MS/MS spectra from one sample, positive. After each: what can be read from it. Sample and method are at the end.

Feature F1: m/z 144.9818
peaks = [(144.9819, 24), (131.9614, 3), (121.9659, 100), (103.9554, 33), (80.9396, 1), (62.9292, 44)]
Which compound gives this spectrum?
Likely inorganic or metal-containing ion. (p = 0.80). It comes off at 5.3 min.

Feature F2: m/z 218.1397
peaks = [(218.1399, 100, "C11H16N5+ (precursor)"), (201.1136, 19, "C11H13N4+ (NH3 lost)"), (191.1289, 12, "C10H15N4+ (HCN lost)"), (180.0766, 32), (177.1128, 26), (177.0114, 7), (176.1179, 12, "C10H14N3+ (CH2N2 lost)"), (176.0933, 15, "C8H10N5+ (C3H6 lost)"), (175.0978, 26, "C9H11N4+ (C2H5N lost)"), (163.0975, 7, "C8H11N4+ (C3H5N lost)"), (160.0871, 7, "C9H10N3+ (C2H6N2 lost)"), (136.0869, 29, "C7H10N3+ (C4H6N2 lost)"), (135.0916, 6, "C8H11N2+ (C3H5N3 lost)"), (135.0663, 7, "C6H7N4+ (C5H9N lost)"), (134.0710, 14, "C7H8N3+ (C4H8N2 lost)"), (124.0869, 16, "C6H10N3+ (C5H6N2 lost)"), (122.0711, 22, "C6H8N3+ (C5H8N2 lost)"), (121.0756, 7, "C7H9N2+ (C4H7N3 lost)"), (110.0711, 17, "C5H8N3+"), (109.0761, 23, "C6H9N2+"), (107.0601, 13, "C6H7N2+"), (97.0761, 16, "C5H9N2+"), (95.0603, 21, "C5H7N2+"), (83.0600, 16, "C4H7N2+"), (81.0445, 15, "C4H5N2+"), (70.0651, 18, "C4H8N+"), (68.0494, 18, "C4H6N+"), (56.0497, 19, "C3H6N+")]
Best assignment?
The ion is C11H16N5+. This ion alone may not settle the call. (p = 0.96). It comes off at 5.2 min.

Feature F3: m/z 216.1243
peaks = [(216.1241, 100, "C11H14N5+ (precursor)"), (193.0392, 7), (193.0223, 18), (189.1136, 12, "C10H13N4+ (HCN lost)"), (176.1058, 16, "C9H12N4+•"), (175.0975, 42, "C9H11N4+ (C2H3N lost)"), (175.0293, 5), (174.1021, 5, "C10H12N3+ (CH2N2 lost)"), (173.0816, 9, "C9H9N4+ (C2H5N lost)"), (161.0819, 4, "C8H9N4+ (C3H5N lost)"), (148.0868, 11, "C8H10N3+ (C3H4N2 lost)"), (136.0868, 12, "C7H10N3+ (C4H4N2 lost)"), (134.0711, 41, "C7H8N3+ (C4H6N2 lost)"), (133.0759, 5, "C8H9N2+ (C3H5N3 lost)"), (123.9819, 4), (122.0714, 5, "C6H8N3+ (C5H6N2 lost)"), (121.9662, 5), (110.0712, 9, "C5H8N3+"), (109.0760, 10, "C6H9N2+"), (107.0601, 11, "C6H7N2+"), (97.0759, 14, "C5H9N2+"), (95.0604, 10, "C5H7N2+"), (93.0446, 9, "C5H5N2+"), (81.0446, 4, "C4H5N2+"), (70.0651, 16, "C4H8N+"), (66.0340, 4, "C4H4N+"), (62.9291, 5), (56.0497, 5, "C3H6N+")]
Best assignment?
Tentative composition C11H14N5+. (p = 0.77). It comes off at 5.0 min.

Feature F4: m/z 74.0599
peaks = [(74.0600, 100, "C3H8NO+ (precursor)"), (59.0732, 1), (58.0654, 1), (57.0702, 1), (57.0449, 1), (57.0337, 3, "C3H5O+ (NH3 lost)"), (56.0497, 34, "C3H6N+ (H2O lost)")]
Identity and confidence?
Tentatively Aminoacetone, CC(=O)CN (C3H7NO, [M+H]+). (p = 0.52). It comes off at 5.0 min.
Possible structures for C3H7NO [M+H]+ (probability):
  Aminoacetone, CC(=O)CN (0.52)
  other (0.48)

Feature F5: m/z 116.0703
peaks = [(116.0704, 16, "C5H10NO2+ (precursor)"), (99.0912, 1), (99.0553, 2), (99.0075, 1), (98.0961, 5), (98.0597, 1), (88.0755, 13, "C4H10NO+ (CO lost)"), (87.9089, 1), (74.0600, 9, "C3H8NO+ (C2H2O lost)"), (73.0762, 1), (73.0393, 1), (72.0808, 9, "C4H10N+ (CO2 lost)"), (71.0854, 2), (71.0603, 6), (71.0491, 4, "C4H7O+ (CH3NO lost)"), (70.0651, 100, "C4H8N+ pyrrolinium (proline/pyrrolidine immonium)"), (60.0446, 2), (58.0652, 4), (57.0702, 1), (57.0448, 2), (56.0496, 4, "C3H6N+ (C2H4O2 lost)"), (55.0545, 2)]
Identity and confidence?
[M+H]+ of C5H9NO2, probably Proline, O=C(O)C1CCCN1. Class: Carboxylic acids and derivatives. (p = 0.81). It comes off at 5.0 min.
Possible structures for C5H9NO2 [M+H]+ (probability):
  Proline, O=C(O)C1CCCN1 (0.81)
  other (0.19)

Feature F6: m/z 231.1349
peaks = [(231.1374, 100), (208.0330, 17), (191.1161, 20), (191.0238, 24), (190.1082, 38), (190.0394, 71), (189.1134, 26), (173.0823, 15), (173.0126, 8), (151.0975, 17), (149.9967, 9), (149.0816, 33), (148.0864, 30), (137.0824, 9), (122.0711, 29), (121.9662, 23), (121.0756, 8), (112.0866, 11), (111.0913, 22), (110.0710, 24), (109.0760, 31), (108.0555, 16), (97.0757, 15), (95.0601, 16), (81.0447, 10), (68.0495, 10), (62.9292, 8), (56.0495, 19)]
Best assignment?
Small ions: 151.0975 C7H11N4+, 149.0816 C7H9N4+, 148.0864 C8H10N3+, 122.0711 C6H8N3+, 112.0866 C5H10N3+, 111.0913 C6H11N2+, 110.0710 C5H8N3+, 109.0760 C6H9N2+, 108.0555 C5H6N3+, 97.0757 C5H9N2+, 95.0601 C5H7N2+, 81.0447 C4H5N2+, 68.0495 C4H6N+, 56.0495 C3H6N+. Commonly read as 110.0710 (histidine immonium), though other structures fit. It comes off at 5.2 min.

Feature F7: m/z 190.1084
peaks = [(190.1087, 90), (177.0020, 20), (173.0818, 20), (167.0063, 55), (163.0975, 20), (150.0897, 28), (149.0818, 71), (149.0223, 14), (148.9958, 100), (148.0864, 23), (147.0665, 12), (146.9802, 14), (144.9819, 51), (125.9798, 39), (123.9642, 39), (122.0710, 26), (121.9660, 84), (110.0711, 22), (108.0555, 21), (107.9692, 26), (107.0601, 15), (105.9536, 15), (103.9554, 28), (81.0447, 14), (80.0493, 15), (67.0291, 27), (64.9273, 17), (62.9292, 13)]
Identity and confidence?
The ion is C9H12N5+. This ion alone may not settle the call. Much of the strong signal is not assigned to this ion. It comes off at 5.3 min.

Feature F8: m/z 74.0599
peaks = [(74.0599, 100, "C3H8NO+ (precursor)"), (58.0654, 1), (57.0701, 1), (57.0449, 1), (57.0337, 3, "C3H5O+ (NH3 lost)"), (56.0497, 35, "C3H6N+ (H2O lost)")]
Identity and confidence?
Tentatively Aminoacetone, CC(=O)CN (C3H7NO, [M+H]+). (p = 0.52). It comes off at 5.2 min.
Possible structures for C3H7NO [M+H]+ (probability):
  Aminoacetone, CC(=O)CN (0.52)
  other (0.48)

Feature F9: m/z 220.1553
peaks = [(220.1545, 100, "C11H18N5+ (precursor)"), (203.1284, 17, "C11H15N4+ (NH3 lost)"), (179.1289, 18, "C9H15N4+ (C2H3N lost)"), (179.0923, 55), (178.1088, 41, "C8H12N5+ (C3H6 lost)"), (177.1136, 29), (162.1023, 25, "C9H12N3+ (C2H6N2 lost)"), (161.0822, 18, "C8H9N4+ (C3H9N lost)"), (138.1022, 18, "C7H12N3+ (C4H6N2 lost)"), (137.1073, 10, "C8H13N2+ (C3H5N3 lost)"), (137.0820, 56, "C6H9N4+ (C5H9N lost)"), (136.0865, 36, "C7H10N3+ (C4H8N2 lost)"), (134.0713, 10, "C7H8N3+ (C4H10N2 lost)"), (124.0871, 17, "C6H10N3+ (C5H8N2 lost)"), (123.0918, 10, "C7H11N2+ (C4H7N3 lost)"), (121.0757, 9, "C7H9N2+ (C4H9N3 lost)"), (112.0871, 20, "C5H10N3+"), (111.0912, 23, "C6H11N2+"), (110.0711, 20, "C5H8N3+"), (109.0757, 33, "C6H9N2+"), (98.0713, 20, "C4H8N3+"), (97.0760, 10, "C5H9N2+"), (95.0602, 21, "C5H7N2+"), (83.0601, 18, "C4H7N2+"), (81.0444, 16, "C4H5N2+"), (70.0651, 10, "C4H8N+"), (68.0494, 22, "C4H6N+"), (56.0497, 10, "C3H6N+")]
Which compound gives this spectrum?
Tentative composition C11H18N5+. (p = 0.52). It comes off at 5.1 min.

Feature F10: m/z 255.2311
peaks = [(237.2209, 20, "C16H29O+ (H2O lost)"), (237.1857, 7), (219.2097, 26, "C16H27+ (2 H2O lost)"), (214.1084, 15), (214.0390, 6), (195.1378, 12), (149.1325, 15), (139.1119, 5, "C9H15O+"), (135.1169, 17, "C10H15+"), (130.1588, 100), (125.0960, 7, "C8H13O+"), (121.1011, 16, "C9H13+"), (111.0802, 6, "C7H11O+"), (109.1011, 14, "C8H13+"), (109.0760, 7), (107.0853, 8, "C8H11+"), (97.1009, 21, "C7H13+"), (95.0854, 25, "C7H11+"), (93.0698, 25, "C7H9+"), (83.0853, 32, "C6H11+"), (81.0697, 32, "C6H9+"), (79.0542, 6, "C6H7+"), (74.0962, 14), (71.0855, 19, "C5H11+"), (69.0698, 38, "C5H9+"), (67.0542, 12, "C5H7+"), (57.0701, 57, "C4H9+"), (55.0544, 37, "C4H7+")]
What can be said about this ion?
The ion is C16H31O2+. (p = 1.00). It comes off at 5.2 min.

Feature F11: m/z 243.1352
peaks = [(243.1360, 95, "C12H15N6+ (precursor)"), (220.1184, 33), (220.0334, 6), (203.1170, 7), (202.1084, 71, "C10H12N5+ (C2H3N lost)"), (202.0218, 8), (201.1128, 8, "C11H13N4+ (CH2N2 lost)"), (187.0983, 6, "C10H11N4+ (C2H4N2 lost)"), (179.0923, 8), (175.0977, 15, "C9H11N4+ (C3H4N2 lost)"), (163.0978, 8, "C8H11N4+ (C4H4N2 lost)"), (162.0894, 5), (161.0819, 100, "C8H9N4+ (C4H6N2 lost)"), (160.0872, 6, "C9H10N3+ (C3H5N3 lost)"), (149.0822, 6, "C7H9N4+ (C5H6N2 lost)"), (146.0712, 5, "C8H8N3+ (C4H7N3 lost)"), (136.0865, 8, "C7H10N3+"), (134.0714, 22, "C7H8N3+"), (120.0554, 26, "C6H6N3+"), (110.0710, 9, "C5H8N3+"), (97.0760, 7, "C5H9N2+"), (95.0852, 8, "C7H11+"), (95.0603, 7, "C5H7N2+"), (81.0699, 6, "C6H9+"), (81.0446, 8, "C4H5N2+"), (71.0883, 6), (68.0493, 7, "C4H6N+"), (56.0496, 7, "C3H6N+")]
What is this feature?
Tentative composition C12H15N6+. This ion alone may not settle the call. (p = 0.89). It comes off at 5.1 min.

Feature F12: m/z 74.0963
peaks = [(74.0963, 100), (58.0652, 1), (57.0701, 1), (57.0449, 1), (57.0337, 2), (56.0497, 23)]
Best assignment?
Tentative composition C4H12N+. It comes off at 5.2 min.

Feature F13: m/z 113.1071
peaks = [(113.1070, 16, "C6H13N2+ (precursor)"), (96.0805, 14, "C6H10N+ (NH3 lost)"), (96.0442, 1), (96.0078, 3), (95.0602, 5), (86.0599, 1), (85.0757, 2), (83.0602, 100, "C4H7N2+ (C2H6 lost)"), (81.0446, 17), (72.0807, 4), (72.0635, 1), (72.0442, 3), (71.0684, 2), (71.0602, 2), (70.0651, 16, "C4H8N+ (C2H5N lost)"), (70.0287, 5), (69.0335, 27), (68.0495, 3), (60.0446, 6), (59.0605, 2), (58.0653, 4), (56.0497, 5, "C3H6N+ (C3H7N lost)"), (55.0545, 1), (54.0341, 25, "C3H4N+ (C3H9N lost)"), (53.0025, 1)]
What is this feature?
Likely formula C6H12N2 ([M+H]+, ion C6H13N2+). (p = 0.88). It comes off at 5.0 min.

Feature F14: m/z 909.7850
peaks = [(909.7851, 100, "C57H106NaO6+ (precursor)"), (649.5197, 1), (627.5276, 11), (626.5229, 1), (625.5179, 5, "C39H70NaO4+"), (620.1373, 1), (605.5554, 1), (603.5365, 2), (599.5023, 1), (283.0177, 7), (149.1331, 1, "C11H17+"), (135.1169, 4, "C10H15+"), (123.1168, 4, "C9H15+"), (121.1010, 7, "C9H13+"), (111.1167, 2, "C8H15+"), (109.1010, 9, "C8H13+"), (107.0853, 4, "C8H11+"), (97.1010, 7, "C7H13+"), (95.0854, 22, "C7H11+"), (93.0697, 8, "C7H9+"), (91.0543, 2, "C7H7+"), (85.1013, 2, "C6H13+"), (83.0854, 10, "C6H11+"), (81.0698, 19, "C6H9+"), (79.0541, 7, "C6H7+"), (71.0856, 5, "C5H11+"), (69.0699, 15, "C5H9+"), (67.0543, 18, "C5H7+")]
Identity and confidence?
Tentative composition C57H106NaO6+. It comes off at 5.0 min.

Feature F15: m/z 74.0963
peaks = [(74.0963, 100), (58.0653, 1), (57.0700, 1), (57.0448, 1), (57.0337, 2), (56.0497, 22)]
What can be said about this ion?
Tentative composition C4H12N+. It comes off at 5.0 min.

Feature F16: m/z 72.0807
peaks = [(72.0807, 100, "C4H10N+ (precursor)"), (70.0651, 1), (57.0575, 8), (56.0496, 1, "C3H6N+ (CH4 lost)"), (55.0545, 17, "C4H7+ (NH3 lost)"), (55.0181, 3), (54.0341, 1), (53.0390, 1)]
Which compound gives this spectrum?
Likely formula C4H9N ([M+H]+, ion C4H10N+). (p = 0.89). It comes off at 5.3 min.
Possible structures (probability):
  Pyrrolidine, C1CCNC1 as [M+H]+ (0.24)
  1-amino-2-methylpropan-2-ol, CC(C)(O)CN as [M+H-H2O]+ (0.05)
  other (0.71)

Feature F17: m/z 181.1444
peaks = [(181.1446, 100, "C9H17N4+ (precursor)"), (164.1179, 71, "C9H14N3+ (NH3 lost)"), (140.1180, 26, "C7H14N3+ (C2H3N lost)"), (140.0815, 20), (139.9878, 56), (139.0975, 71, "C6H11N4+ (C3H6 lost)"), (138.1021, 61, "C7H12N3+ (C2H5N lost)"), (124.0870, 25, "C6H10N3+ (C3H7N lost)"), (123.0914, 72, "C7H11N2+ (C2H6N2 lost)"), (122.0712, 64, "C6H8N3+ (C3H9N lost)"), (116.9717, 76), (112.0867, 40, "C5H10N3+ (C4H7N lost)"), (111.9682, 29), (111.0913, 29, "C6H11N2+ (C3H6N2 lost)"), (110.0714, 32, "C5H8N3+ (C4H9N lost)"), (99.0551, 78), (98.9611, 22), (98.0711, 52, "C4H8N3+ (C5H9N lost)"), (97.0759, 57, "C5H9N2+ (C4H8N2 lost)"), (95.0602, 31, "C5H7N2+ (C4H10N2 lost)"), (93.0696, 21, "C7H9+ (C2H8N4 lost)"), (85.0759, 23, "C4H9N2+ (C5H8N2 lost)"), (82.0649, 26, "C5H8N+ (C4H9N3 lost)"), (71.0603, 25, "C3H7N2+"), (70.0651, 60, "C4H8N+"), (68.0495, 32, "C4H6N+"), (59.0605, 23, "C2H7N2+"), (56.0497, 33, "C3H6N+")]
Best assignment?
The ion is C9H17N4+. (p = 0.95). It comes off at 5.1 min.

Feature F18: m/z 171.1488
peaks = [(171.1489, 100, "C9H19N2O+ (precursor)"), (154.1337, 4), (153.0908, 1), (130.0498, 2), (125.0961, 1), (113.1071, 8, "C6H13N2+ (C3H6O lost)"), (111.0916, 2), (111.0804, 1), (110.0712, 1), (107.0854, 1), (100.1119, 4, "C6H14N+ (C3H5NO lost)"), (97.0647, 1), (94.0604, 4), (93.0697, 1), (93.0577, 3), (93.0520, 2), (92.0494, 3), (89.0708, 82, "C3H9N2O+ (C6H10 lost)"), (85.0759, 1), (84.0443, 3), (83.0854, 21, "C6H11+ (C3H8N2O lost)"), (79.0541, 1), (72.0809, 2), (72.0443, 84, "C3H6NO+ (C6H13N lost)"), (70.0651, 2), (69.0699, 1), (59.0605, 1), (55.0545, 16, "C4H7+")]
What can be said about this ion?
Likely formula C9H18N2O ([M+H]+, ion C9H19N2O+). (p = 0.89). It comes off at 4.9 min.
Possible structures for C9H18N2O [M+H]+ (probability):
  3-Cyclohexyl-1,1-dimethylurea, CN(C)C(=O)NC1CCCCC1 (0.28)
  other (0.72)

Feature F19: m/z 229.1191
peaks = [(229.1194, 100, "C11H13N6+ (precursor)"), (206.0350, 55), (206.0172, 28), (202.1092, 19, "C10H12N5+ (HCN lost)"), (189.1009, 17, "C9H11N5+•"), (188.0927, 49, "C9H10N5+ (C2H3N lost)"), (188.0239, 32), (187.0979, 31, "C10H11N4+ (CH2N2 lost)"), (186.0086, 24), (165.0081, 19), (162.9923, 9), (161.0817, 26, "C8H9N4+ (C3H4N2 lost)"), (149.0821, 18, "C7H9N4+ (C4H4N2 lost)"), (147.0661, 35, "C7H7N4+ (C4H6N2 lost)"), (146.9978, 34), (146.0710, 16, "C8H8N3+ (C3H5N3 lost)"), (136.0872, 8, "C7H10N3+ (C4H3N3 lost)"), (134.0713, 17, "C7H8N3+ (C4H5N3 lost)"), (122.0713, 19, "C6H8N3+"), (121.9663, 18), (120.0555, 15, "C6H6N3+"), (110.0711, 22, "C5H8N3+"), (109.1012, 21), (106.0401, 30, "C5H4N3+"), (95.0600, 13, "C5H7N2+"), (81.0448, 9, "C4H5N2+"), (67.0543, 28, "C5H7+"), (56.0497, 14, "C3H6N+")]
What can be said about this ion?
Tentative composition C11H13N6+. This spectrum alone may not be enough to confirm it. (p = 0.74). It comes off at 5.2 min.

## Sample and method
Acquired on: Q Exactive
Study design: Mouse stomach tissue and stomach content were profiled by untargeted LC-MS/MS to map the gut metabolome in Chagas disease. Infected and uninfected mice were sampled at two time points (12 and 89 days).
Run type: pooled QC
Method: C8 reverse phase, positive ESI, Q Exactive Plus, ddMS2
Title: Mice GIMap Stomach Positive
